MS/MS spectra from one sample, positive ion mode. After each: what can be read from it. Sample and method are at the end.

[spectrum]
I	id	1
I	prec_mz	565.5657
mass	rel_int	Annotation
95.0834	5
116.0237	5
183.0436	5
184.0778	6
224.1112	5
255.9250	5
264.2689	20	C18H34N+
281.2943	19	C18H37N2+
282.2801	100	C18H36NO+
283.2831	35
284.2773	7
299.3072	20	C18H39N2O+
300.3126	8
309.3256	20	C20H41N2+
310.3107	94	C20H40NO+
311.3146	16
312.3189	8
327.3370	16	C20H43N2O+
433.3030	5
563.3695	7
563.4349	6
565.5706	9	precursor
ID: Best ion formula, uncertain: C36H73N2O2+. It comes off at 10.7 min.
Candidates for C36H72N2O2 [M+H]+, with the chance of each: N-[2-(hexadecanoylamino)ethyl]octadecanamide, CCCCCCCCCCCCCCCCCC(=O)NCCNC(=O)CCCCCCCCCCCCCCC (0.20) | N-[4-(hexadecanoylamino)butyl]hexadecanamide, CCCCCCCCCCCCCCCC(=O)NCCCCNC(=O)CCCCCCCCCCCCCCC (0.08) | not listed (0.72)

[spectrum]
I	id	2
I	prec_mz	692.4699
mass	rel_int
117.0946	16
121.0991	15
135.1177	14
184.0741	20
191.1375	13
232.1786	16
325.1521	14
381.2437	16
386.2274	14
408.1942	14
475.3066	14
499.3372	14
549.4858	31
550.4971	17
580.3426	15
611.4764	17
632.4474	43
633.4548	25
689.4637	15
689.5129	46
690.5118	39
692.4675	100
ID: Precursor loses C2H4O2 to 632.4474. Fragments with one fitting formula: 135.1177 C10H15+. It comes off at 10.0 min.

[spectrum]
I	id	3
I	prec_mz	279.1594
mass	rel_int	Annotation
70.9936	8
103.0514	5
118.8977	5
121.0272	17	C7H5O2+
121.0445	5
122.0298	6
132.9567	6
136.1619	7
149.0234	100	C8H5O3+
149.0580	6
149.1674	5
149.1917	6
150.0272	19
151.0305	5
167.0351	6	C8H7O4+
179.0795	4
218.1079	5
219.0572	4
ID: Likely formula C16H22O4 ([M+H]+, ion C16H23O4+). Class: Benzene and substituted derivatives. It comes off at 9.8 min.
Candidates for C16H22O4 [M+H]+, with the chance of each: Diisobutyl phthalate, CC(C)COC(=O)c1ccccc1C(=O)OCC(C)C (0.11) | Dibutyl phthalate, CCCCOC(=O)c1ccccc1C(=O)OCCCC (0.04) | Octyl hydrogen phthalate, CCCCCCCCOC(=O)c1ccccc1C(=O)O (0.03) | not listed (0.82)

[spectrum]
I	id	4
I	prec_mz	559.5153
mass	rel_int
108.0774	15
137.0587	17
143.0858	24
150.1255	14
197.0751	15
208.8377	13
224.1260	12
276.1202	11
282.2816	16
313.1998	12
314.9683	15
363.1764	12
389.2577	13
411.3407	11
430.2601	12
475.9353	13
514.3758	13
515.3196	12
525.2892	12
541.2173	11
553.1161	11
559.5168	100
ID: Best ion formula, uncertain: C34H68N2NaO2+. Another ion of the same compound would help confirm this. It comes off at 10.4 min.

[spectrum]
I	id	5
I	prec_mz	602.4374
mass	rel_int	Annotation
115.8953	3
132.0780	3	C7H11NNa+
153.0926	4
161.0586	5
207.0635	7
225.0737	15	C9H14NaO5+
227.0947	6
235.1320	3
288.2374	4
319.1520	3
376.1721	9	C18H27NNaO6+
378.1912	6	C18H29NNaO6+
422.2613	3
433.2588	5	C23H38NaO6+
488.2993	11	C26H43NNaO6+
489.2953	4
490.3133	32	C26H45NNaO6+
491.3161	5
493.2748	11
545.3849	11
600.4246	27
602.4395	100	precursor
ID: Best ion formula, uncertain: C34H61NNaO6+. A better scan would help confirm this. It comes off at 10.3 min.

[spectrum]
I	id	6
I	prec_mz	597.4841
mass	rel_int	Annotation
80.0592	12
97.1041	12
115.0834	16
117.0925	19
124.0827	13
145.0591	12
179.0131	12
184.0623	28
190.1211	21	C12H16NO+
192.1386	37	C12H18NO+
220.1295	12
227.1299	13
262.1058	35	C14H16NO4+
264.1212	100	C14H18NO4+
264.2686	37	C18H34N+
265.1241	15
265.2712	12
282.1307	19
282.2795	19	C18H36NO+
310.3078	19
338.1949	14
488.2960	36
ID: Best ion formula, uncertain: C34H65N2O6+. Another ion of the same compound would help confirm this. It comes off at 10.3 min.

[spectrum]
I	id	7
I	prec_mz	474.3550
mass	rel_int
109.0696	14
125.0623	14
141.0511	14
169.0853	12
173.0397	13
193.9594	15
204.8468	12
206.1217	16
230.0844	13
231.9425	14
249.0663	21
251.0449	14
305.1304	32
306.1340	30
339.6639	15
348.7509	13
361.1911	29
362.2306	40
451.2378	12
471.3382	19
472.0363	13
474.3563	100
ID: Best ion formula, uncertain: C29H48NO4+. A better scan would help confirm this. Much of the strong signal is not assigned to this ion. It comes off at 9.8 min.

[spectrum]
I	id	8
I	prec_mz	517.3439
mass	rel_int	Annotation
113.0032	7
121.0642	10	C8H9O+
135.0392	9
215.1792	8	C16H23+
222.0744	8
250.1431	11
251.0469	58	C12H12O4P+
251.1425	12
252.0487	14
253.0488	8
307.1089	77	C16H20O4P+
307.1543	23
308.1127	15
309.1097	14
338.8254	8
363.1725	100	C20H28O4P+
364.1736	35
365.1787	11
419.2360	17	C24H36O4P+ (loss of C7H14)
420.2426	18
469.3159	18
515.3521	48
ID: Likely formula C31H49O4P ([M+H]+, ion C31H50O4P+). Class: Organic phosphoric acids and derivatives. A better scan would help confirm this. It comes off at 10.3 min.
Candidates for C31H49O4P [M+H]+, with the chance of each: CC(C)OP(=O)(Oc1ccc(C(C)(C)C)cc1C(C)(C)C)Oc1ccc(C(C)(C)C)cc1C(C)(C)C (in silico) (0.13) | CCCOP(=O)(Oc1ccc(C(C)(C)C)cc1C(C)(C)C)Oc1ccc(C(C)(C)C)cc1C(C)(C)C (in silico) (0.06) | not listed (0.81)

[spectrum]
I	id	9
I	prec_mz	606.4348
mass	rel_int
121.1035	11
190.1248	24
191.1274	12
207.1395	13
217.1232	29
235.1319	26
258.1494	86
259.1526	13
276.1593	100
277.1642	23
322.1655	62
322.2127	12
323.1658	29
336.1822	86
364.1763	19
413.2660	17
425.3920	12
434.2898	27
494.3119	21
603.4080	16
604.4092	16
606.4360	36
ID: Formula candidates: C35H60NO7+ 0.50. It comes off at 9.9 min.

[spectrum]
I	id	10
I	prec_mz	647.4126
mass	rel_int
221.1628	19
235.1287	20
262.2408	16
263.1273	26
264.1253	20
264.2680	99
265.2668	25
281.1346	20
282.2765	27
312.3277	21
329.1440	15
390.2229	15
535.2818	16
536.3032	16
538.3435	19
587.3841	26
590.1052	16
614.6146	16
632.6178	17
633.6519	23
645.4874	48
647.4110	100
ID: Unassigned. It comes off at 10.0 min.

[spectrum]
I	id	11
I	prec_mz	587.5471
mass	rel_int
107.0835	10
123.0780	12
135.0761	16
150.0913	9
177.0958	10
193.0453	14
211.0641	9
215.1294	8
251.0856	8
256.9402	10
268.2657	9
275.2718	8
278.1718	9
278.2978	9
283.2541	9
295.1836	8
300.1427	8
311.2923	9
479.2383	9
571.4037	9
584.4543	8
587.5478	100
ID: The ion is C36H72N2NaO2+. Another ion of the same compound would help confirm this. It comes off at 10.3 min.

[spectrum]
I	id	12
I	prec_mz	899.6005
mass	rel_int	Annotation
121.0663	4
133.0896	3
151.8523	4
195.1098	4
205.1142	3
219.1741	47	C15H23O+
220.1760	4
249.1647	4	C19H21+
256.1634	3
365.2491	3	C25H33O2+
375.2011	4	C18H31O8+
423.2502	4	C27H35O4+
447.2768	3	C26H39O6+
459.2193	4	C29H31O5+
532.3652	4
573.5345	4
606.4856	3
610.4377	4
681.4264	7
816.0681	4
896.0644	3
899.6013	100	precursor
ID: Best ion formula, uncertain: C56H83O9+. Another ion of the same compound would help confirm this. It comes off at 10.1 min.

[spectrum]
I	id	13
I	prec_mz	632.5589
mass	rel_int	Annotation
87.0460	9
125.0998	13
132.0985	8
151.1452	7
159.1195	9
193.0688	7
200.1398	9
242.2845	100	C16H36N+
243.2850	25
246.1460	7
247.1419	8
264.2628	15
294.8798	7
310.3216	8
317.1841	9
349.2102	8
356.0646	8
365.8991	8
413.2497	8
512.3778	9
519.3014	8
629.5143	9
ID: Best ion formula, uncertain: C40H74NO4+. A better scan would help confirm this. It comes off at 9.8 min.

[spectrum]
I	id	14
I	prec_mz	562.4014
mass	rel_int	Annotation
251.0492	6
281.2957	17
282.2798	98	C18H36NO+
283.2843	7
299.3037	25
307.1042	9
307.1100	5
308.1115	4
309.3254	18
310.3100	100	C20H40NO+
311.3137	11
327.3365	19
328.3403	7
363.1714	20	C20H28O4P+
364.1747	5
419.2333	5	C24H36O4P+
429.2794	3
430.2613	4
475.2999	4	C28H44O4P+ (loss of C5H13N)
559.5166	5
560.3820	5
560.5120	7
ID: Best ion formula, uncertain: C33H57NO4P+. It comes off at 10.4 min.
Candidates for C33H53O4P [M+NH4]+, with the chance of each: bis(2,4-ditert-butylphenyl) pentyl phosphate, CCCCCOP(=O)(Oc1ccc(C(C)(C)C)cc1C(C)(C)C)Oc1ccc(C(C)(C)C)cc1C(C)(C)C (0.12) | not listed (0.88)

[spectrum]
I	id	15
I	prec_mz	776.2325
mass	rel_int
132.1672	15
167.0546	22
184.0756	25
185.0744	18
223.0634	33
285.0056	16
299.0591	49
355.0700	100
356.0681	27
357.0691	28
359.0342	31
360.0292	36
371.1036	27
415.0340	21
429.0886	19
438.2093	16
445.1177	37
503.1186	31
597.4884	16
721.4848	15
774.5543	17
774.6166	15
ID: Unassigned. It comes off at 10.6 min.

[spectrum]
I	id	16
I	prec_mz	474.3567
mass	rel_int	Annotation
129.0615	10
160.1103	60
161.1141	17
194.9932	12
206.1122	12
218.1225	13
222.1141	31	C12H16NO3+
225.1120	11	C12H17O4+
250.1073	37	C13H16NO4+
252.0314	11
253.0391	12
270.2491	11
288.2322	95	C19H30NO+
289.2414	21
316.2284	54	C20H30NO2+
316.2748	12
362.2318	100	C21H32NO4+
363.1690	12
363.2388	26
459.3982	11
471.3214	16
471.3603	16
ID: Best ion formula, uncertain: C29H48NO4+. Class: Piperidines. It comes off at 10.3 min.

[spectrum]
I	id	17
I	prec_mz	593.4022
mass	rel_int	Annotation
149.0587	6
153.0575	5
167.0707	8	C9H11O3+
177.0523	5	C8H10NaO3+
193.0503	4	C10H9O4+
195.0643	9
211.0589	5
213.0740	40
264.2659	9
310.3116	8
311.3121	4
327.3317	6
421.2563	13	C22H38NaO6+
422.2549	4
479.2601	14	C24H40NaO8+
481.2762	15	C24H42NaO8+
483.2980	4
533.3785	17	C30H54NaO6+ (loss of C2H4O2)
533.4621	4
534.3792	12
591.3845	43
593.4011	100	precursor
ID: The ion is C32H58NaO8+. Class: Carboxylic acids and derivatives. It comes off at 10.1 min.

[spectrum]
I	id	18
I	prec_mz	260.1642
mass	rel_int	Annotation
56.0448	15
93.0590	14
102.0469	10
104.0507	11	C7H6N+
107.0568	12
118.9692	11
132.0803	11	C9H10N+
133.0544	14
146.0589	70	C9H8NO+
147.0707	14
161.0511	15
172.0422	14
173.8407	11
175.0626	100
176.0692	34	C10H10NO2+ (loss of C6H12)
184.1005	12
186.0632	15
188.0684	21
189.0782	13
240.1329	11
240.2654	12
260.1636	66	precursor
ID: [M+H]+ of C16H21NO2; a weak lead is 2-heptyl-3-hydroxy-4(1H)-Quinolone, CCCCCCCc1nc2ccccc2c(O)c1O or something close to it. Class: Quinolines and derivatives. It comes off at 9.9 min.
Candidates for C16H21NO2 [M+H]+, with the chance of each: 2-heptyl-3-hydroxy-4(1H)-Quinolone, CCCCCCCc1nc2ccccc2c(O)c1O (0.42) | not listed (0.58)

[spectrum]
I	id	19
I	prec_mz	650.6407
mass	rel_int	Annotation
87.0479	10
121.0992	10
166.0976	8
220.1148	8
227.9966	7
234.1517	9
244.2630	12	C15H34NO+
252.2718	9
264.2670	100	C18H34N+
265.2699	34
282.2791	29	C18H36NO+
283.2872	11
311.2926	13	C20H39O2+
327.3291	9
342.1854	8
601.5031	7
610.2932	7
629.5283	8
647.4346	14
647.6115	7
648.3789	8
648.4517	11
ID: Likely formula C42H83NO3 ([M+H]+, ion C42H84NO3+). Class: Sphingolipids. It comes off at 10.6 min.

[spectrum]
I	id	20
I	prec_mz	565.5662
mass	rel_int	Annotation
251.0456	4
264.2685	9	C18H34N+
281.2955	13	C18H37N2+
282.2790	100	C18H36NO+
283.2813	15
299.3058	12	C18H39N2O+
300.3081	6
307.1061	4
309.3263	10	C20H41N2+
310.3107	79	C20H40NO+
311.3142	17
312.3199	4
327.3371	19	C20H43N2O+
328.3396	5
363.1689	5
419.2303	3
425.4019	3
565.5610	4	precursor
ID: [M+H]+ of C36H72N2O2; probably N-[2-(hexadecanoylamino)ethyl]octadecanamide, CCCCCCCCCCCCCCCCCC(=O)NCCNC(=O)CCCCCCCCCCCCCCC or a near isomer. It comes off at 10.4 min.
Candidates for C36H72N2O2 [M+H]+, with the chance of each: N-[2-(hexadecanoylamino)ethyl]octadecanamide, CCCCCCCCCCCCCCCCCC(=O)NCCNC(=O)CCCCCCCCCCCCCCC (0.72) | not listed (0.28)

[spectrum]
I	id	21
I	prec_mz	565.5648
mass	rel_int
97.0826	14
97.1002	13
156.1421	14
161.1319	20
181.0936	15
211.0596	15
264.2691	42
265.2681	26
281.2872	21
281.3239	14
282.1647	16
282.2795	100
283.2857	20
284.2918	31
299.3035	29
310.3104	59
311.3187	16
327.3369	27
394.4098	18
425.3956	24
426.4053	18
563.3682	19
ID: Best ion formula, uncertain: C36H73N2O2+. A better scan would help confirm this. Much of the strong signal is not assigned to this ion. It comes off at 10.0 min.

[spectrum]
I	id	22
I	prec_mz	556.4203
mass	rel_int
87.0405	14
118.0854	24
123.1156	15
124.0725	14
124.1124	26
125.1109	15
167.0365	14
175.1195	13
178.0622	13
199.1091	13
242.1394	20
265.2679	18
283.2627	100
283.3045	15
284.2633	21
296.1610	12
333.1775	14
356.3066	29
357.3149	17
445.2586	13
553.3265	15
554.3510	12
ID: Fragments with one fitting formula: 124.1124 C8H14N+, 118.0854 C5H12NO2+. It comes off at 10.2 min.

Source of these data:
Species named by the depositors: Homo sapiens
MS platform: maXis
Preparation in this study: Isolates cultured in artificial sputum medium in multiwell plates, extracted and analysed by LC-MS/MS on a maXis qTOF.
Material: culture
Medium: artificial sputum medium
Title: CF Strains ASM Media
Tags: Cystic Fibrosis, isolates, pathogen
